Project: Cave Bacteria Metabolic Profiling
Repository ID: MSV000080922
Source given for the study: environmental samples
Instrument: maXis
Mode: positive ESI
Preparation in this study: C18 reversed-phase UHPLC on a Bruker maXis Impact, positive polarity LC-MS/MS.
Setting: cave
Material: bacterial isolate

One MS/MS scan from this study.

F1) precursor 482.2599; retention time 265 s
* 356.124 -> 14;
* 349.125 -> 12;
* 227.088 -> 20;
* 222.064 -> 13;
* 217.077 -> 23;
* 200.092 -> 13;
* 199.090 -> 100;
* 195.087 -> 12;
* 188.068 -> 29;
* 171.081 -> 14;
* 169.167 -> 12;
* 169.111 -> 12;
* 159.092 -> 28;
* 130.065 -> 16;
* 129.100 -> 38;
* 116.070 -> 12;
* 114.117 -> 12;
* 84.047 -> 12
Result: Low-mass fragments fit 116.070 C5H10NO2+. No confident formula. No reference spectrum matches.
